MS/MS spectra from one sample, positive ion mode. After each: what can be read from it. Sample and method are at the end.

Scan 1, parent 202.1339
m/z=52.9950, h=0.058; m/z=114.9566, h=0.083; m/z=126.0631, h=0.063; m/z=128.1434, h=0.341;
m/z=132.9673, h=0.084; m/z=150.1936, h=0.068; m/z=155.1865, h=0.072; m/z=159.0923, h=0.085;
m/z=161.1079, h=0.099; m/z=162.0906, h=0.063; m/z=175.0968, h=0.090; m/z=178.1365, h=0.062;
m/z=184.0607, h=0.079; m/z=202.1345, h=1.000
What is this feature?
Ion formula probably C12H16N3+. The call may need more than this one scan. Elutes at 471 s.

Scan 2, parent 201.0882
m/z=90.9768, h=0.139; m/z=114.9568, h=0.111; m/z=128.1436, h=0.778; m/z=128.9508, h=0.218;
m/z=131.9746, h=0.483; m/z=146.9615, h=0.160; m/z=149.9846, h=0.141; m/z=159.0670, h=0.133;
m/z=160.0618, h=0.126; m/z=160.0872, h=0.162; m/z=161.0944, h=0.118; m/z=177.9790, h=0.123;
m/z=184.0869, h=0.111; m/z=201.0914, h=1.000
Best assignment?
By mass alone: 160.0872 C9H10N3+, 160.0618 C7H6N5+. Formula: undetermined. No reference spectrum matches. Elutes at 448 s.

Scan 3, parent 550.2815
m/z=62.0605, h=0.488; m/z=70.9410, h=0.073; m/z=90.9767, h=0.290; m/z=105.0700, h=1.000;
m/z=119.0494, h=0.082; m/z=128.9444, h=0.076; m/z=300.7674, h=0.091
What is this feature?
By mass alone: 105.0700 C8H9+, 62.0605 C2H8NO+. Formula: undetermined. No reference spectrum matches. Elutes at 446 s.

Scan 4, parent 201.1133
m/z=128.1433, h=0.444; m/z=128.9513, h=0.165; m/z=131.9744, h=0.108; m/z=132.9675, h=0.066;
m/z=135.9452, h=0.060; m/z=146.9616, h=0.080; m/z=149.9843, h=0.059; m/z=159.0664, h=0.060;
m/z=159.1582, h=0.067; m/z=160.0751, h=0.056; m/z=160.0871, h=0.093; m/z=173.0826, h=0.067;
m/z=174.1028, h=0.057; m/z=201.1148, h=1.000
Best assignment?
Ion formula probably C11H13N4+. Another ion of the same compound would help confirm this. Elutes at 456 s.

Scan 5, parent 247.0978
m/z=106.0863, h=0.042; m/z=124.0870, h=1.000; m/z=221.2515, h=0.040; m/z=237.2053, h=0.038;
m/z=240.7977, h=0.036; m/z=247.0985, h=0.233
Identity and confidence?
By mass alone: 124.0870 C6H10N3+. Tentative formulas, best first: C15H11N4+ 0.18. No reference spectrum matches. Elutes at 438 s.

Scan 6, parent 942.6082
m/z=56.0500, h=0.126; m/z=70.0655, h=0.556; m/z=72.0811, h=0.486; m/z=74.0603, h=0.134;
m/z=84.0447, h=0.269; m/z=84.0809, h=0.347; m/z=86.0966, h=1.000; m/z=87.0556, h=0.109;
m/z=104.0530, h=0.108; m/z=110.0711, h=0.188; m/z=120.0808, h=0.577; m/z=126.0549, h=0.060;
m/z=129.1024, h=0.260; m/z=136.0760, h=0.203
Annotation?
By mass alone: 136.0760 C8H10NO+, 129.1024 C6H13N2O+, 126.0549 C6H8NO2+, 120.0808 C8H10N+, 110.0711 C5H8N3+, 87.0556 C3H7N2O+, 86.0966 C5H12N+, 84.0809 C5H10N+, 84.0447 C4H6NO+, 74.0603 C3H8NO+, 72.0811 C4H10N+, 70.0655 C4H8N+, 56.0500 C3H6N+. Formula: undetermined. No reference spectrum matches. Elutes at 310 s.

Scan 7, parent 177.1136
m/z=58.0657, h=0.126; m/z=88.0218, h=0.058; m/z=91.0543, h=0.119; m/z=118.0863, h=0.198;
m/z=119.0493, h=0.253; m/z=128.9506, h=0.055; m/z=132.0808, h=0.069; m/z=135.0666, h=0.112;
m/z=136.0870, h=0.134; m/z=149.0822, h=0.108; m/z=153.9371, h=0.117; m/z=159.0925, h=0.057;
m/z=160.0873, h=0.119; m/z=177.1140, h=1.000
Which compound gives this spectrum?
Ion formula probably C9H13N4+. Another ion of the same compound would help confirm this. Elutes at 438 s.

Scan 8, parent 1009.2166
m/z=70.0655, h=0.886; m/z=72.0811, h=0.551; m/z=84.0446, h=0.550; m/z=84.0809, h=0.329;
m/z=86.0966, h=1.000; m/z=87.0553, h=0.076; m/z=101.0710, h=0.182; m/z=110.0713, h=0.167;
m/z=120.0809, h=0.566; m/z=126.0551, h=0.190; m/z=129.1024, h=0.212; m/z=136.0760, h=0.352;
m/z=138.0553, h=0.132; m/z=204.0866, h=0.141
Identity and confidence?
By mass alone: 138.0553 C7H8NO2+, 136.0760 C8H10NO+, 129.1024 C6H13N2O+, 126.0551 C6H8NO2+, 120.0809 C8H10N+, 110.0713 C5H8N3+, 101.0710 C4H9N2O+, 87.0553 C3H7N2O+, 86.0966 C5H12N+, 84.0809 C5H10N+, 84.0446 C4H6NO+, 72.0811 C4H10N+, 70.0655 C4H8N+. Formula: undetermined. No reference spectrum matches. Elutes at 324 s.

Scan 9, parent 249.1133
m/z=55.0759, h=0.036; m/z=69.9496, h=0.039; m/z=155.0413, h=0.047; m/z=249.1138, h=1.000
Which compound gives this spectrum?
Ion formula probably C14H17O4+. Possibly formed in the source. Elutes at 471 s.
